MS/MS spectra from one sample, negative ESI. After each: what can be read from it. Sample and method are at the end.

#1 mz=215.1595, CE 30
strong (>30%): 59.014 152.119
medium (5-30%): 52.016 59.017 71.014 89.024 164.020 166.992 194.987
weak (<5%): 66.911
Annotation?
Not annotated. Observed at 340 s.

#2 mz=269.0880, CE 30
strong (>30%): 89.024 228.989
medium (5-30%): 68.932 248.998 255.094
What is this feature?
Best ion formula, uncertain: C9H17O9-. Confidence 0.82. Observed at 343 s.
Assigned peaks: 89.024 C3H5O3-

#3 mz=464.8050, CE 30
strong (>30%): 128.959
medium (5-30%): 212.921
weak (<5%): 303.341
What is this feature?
Likely inorganic or metal-containing ion. This scan alone may not settle the call. Confidence 0.78. Observed at 328 s.

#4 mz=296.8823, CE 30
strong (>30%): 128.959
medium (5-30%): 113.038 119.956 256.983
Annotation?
Likely inorganic or metal-containing ion. Confidence 0.65. Observed at 332 s.

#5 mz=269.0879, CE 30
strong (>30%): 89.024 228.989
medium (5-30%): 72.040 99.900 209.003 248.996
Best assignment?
Best ion formula, uncertain: C9H17O9-. Observed at 347 s.

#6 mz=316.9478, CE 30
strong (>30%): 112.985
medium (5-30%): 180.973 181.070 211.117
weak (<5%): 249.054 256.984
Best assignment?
Likely inorganic or metal-containing ion. Confidence 0.80. Observed at 357 s.

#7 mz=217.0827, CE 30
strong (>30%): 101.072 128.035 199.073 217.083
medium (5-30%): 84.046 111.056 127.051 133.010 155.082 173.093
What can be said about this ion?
[M-H]- of C8H14N2O5; best candidate, uncertain: N-lactoylglutamine, CC(O)C(=O)NC(CCC(N)=O)C(=O)O. Likely class: Carboxylic acids and derivatives. Confidence 0.66. Observed at 339 s.
Assigned peaks: 84.046 C4H6NO-; 101.072 C4H9N2O-; 111.056 C5H7N2O-; 127.051 C5H7N2O2- (C3H6O3 lost); 128.035 C5H6NO3- (C3H7NO2 lost); 155.082 C7H11N2O2- (CH2O3 lost); 173.093 C7H13N2O3- (CO2 lost); 199.073 C8H11N2O4- (H2O lost); 217.083 precursor
Possible structures for C8H14N2O5 [M-H]- (probability): 66% N-lactoylglutamine, CC(O)C(=O)NC(CCC(N)=O)C(=O)O; 34% something else

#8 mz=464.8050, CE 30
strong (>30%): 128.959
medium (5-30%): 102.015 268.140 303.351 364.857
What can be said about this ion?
Likely inorganic or metal-containing ion. This scan alone may not settle the call. Confidence 0.78. Observed at 332 s.

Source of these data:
Mass spectrometer: Thermo Q Exactive HF hybrid Orbitrap
Run details: run type: pooled QC; material: HEK cells; chromatography: HILIC; XBridge BEH Amide (100 x 2.1mm,2.5um)
Title: Photoaffinity ligand of Cystic Fibrosis corrector VX-445 identifies SCCPDH as an off-target
Repository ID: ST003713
